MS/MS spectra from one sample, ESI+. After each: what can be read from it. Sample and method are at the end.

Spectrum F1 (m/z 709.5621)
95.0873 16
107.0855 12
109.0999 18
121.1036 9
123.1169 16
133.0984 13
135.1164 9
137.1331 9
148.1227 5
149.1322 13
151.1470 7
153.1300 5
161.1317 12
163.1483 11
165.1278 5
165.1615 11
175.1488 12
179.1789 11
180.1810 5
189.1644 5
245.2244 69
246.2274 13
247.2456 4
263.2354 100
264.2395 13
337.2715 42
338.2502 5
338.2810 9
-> Fragments with one fitting formula: 163.1483 C12H19+, 161.1317 C12H17+, 149.1322 C11H17+, 135.1164 C10H15+, 123.1169 C9H15+, 107.0855 C8H11+. Observed at 7.8 min.

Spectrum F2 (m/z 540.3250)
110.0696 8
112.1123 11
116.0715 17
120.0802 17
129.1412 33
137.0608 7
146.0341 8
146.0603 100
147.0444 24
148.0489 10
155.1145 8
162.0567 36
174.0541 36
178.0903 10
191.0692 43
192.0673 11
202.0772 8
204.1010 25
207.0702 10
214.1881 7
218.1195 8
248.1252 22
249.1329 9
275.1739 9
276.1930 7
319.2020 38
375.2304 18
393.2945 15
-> Tentative composition C30H43N4O5+. The selected precursor is its M+1 isotope peak. Confidence 0.71. Observed at 3.9 min.

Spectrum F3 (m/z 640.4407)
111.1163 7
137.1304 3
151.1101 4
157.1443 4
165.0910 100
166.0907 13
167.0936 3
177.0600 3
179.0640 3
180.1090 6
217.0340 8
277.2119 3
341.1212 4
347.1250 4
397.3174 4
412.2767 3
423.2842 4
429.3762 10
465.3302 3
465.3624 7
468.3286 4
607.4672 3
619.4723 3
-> Tentative composition C35H62NO9+. Confidence 0.65. Observed at 7.5 min.
Peak assignments: 217.0340 C8H9O7+; 165.0910 C10H13O2+; 111.1163 C8H15+

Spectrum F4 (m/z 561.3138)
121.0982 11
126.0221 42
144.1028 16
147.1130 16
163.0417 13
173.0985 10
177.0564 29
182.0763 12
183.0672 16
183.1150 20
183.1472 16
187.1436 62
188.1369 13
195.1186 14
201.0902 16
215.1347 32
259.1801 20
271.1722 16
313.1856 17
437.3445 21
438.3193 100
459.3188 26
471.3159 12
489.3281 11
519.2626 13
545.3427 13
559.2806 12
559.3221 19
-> Fragments with one fitting formula: 147.1130 C6H15N2O2+. Observed at 5.1 min.

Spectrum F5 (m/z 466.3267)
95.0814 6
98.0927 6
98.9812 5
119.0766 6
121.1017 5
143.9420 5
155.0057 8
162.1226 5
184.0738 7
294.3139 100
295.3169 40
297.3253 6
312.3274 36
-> Ion formula C23H49NO6P+; adduct and structure open. This scan alone may not settle the call. Observed at 7.4 min.

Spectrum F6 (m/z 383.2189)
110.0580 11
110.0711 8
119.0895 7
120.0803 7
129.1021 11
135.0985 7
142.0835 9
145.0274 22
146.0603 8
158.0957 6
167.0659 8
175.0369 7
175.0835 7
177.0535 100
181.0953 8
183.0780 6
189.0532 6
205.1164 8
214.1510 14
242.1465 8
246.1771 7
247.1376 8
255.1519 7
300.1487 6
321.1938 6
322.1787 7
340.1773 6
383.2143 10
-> Fragments with one fitting formula: 158.0957 C11H12N+, 129.1021 C6H13N2O+, 120.0803 C8H10N+, 110.0711 C5H8N3+. Observed at 3.7 min.

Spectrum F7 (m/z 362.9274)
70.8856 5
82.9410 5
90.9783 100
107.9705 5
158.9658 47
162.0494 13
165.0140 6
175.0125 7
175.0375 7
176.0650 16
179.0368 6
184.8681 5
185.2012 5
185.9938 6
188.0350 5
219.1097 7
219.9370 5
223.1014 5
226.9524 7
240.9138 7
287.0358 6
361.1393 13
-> Reads as salt cluster ion (C2H9O10SNa6+). Confidence 0.97. Observed at 11.2 min.

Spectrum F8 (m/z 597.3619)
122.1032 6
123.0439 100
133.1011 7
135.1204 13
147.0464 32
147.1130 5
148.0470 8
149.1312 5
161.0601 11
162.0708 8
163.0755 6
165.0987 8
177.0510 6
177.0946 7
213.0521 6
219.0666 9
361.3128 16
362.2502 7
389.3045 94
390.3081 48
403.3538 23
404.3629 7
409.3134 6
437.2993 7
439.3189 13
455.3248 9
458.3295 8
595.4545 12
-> Fragments with one fitting formula: 147.1130 C6H15N2O2+, 133.1011 C10H13+, 123.0439 C7H7O2+. Observed at 7.7 min.

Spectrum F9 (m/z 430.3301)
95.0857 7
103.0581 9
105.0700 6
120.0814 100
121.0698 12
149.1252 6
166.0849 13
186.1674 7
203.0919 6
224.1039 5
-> C27H44NO3+; most likely C27H43NO3 as [M+H]+. No structure assigned. Likely class: Carboxylic acids and derivatives. This scan alone may not settle the call. Confidence 0.88. Observed at 8.7 min.
Peak assignments: 120.0814 C8H10N+; 105.0700 C8H9+; 95.0857 C7H11+

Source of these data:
Organism or sample type: Mus musculus
Mass spectrometer: maXis
Preparation in this study: Fecal extracts analysed by LC-MS/MS on a maXis qTOF instrument; solvent blanks were run between samples.
Method: maXis qTOF, LC-MS/MS
Treatment: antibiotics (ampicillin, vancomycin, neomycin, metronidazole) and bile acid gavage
Material: feces
Time: 48 hours
Dataset: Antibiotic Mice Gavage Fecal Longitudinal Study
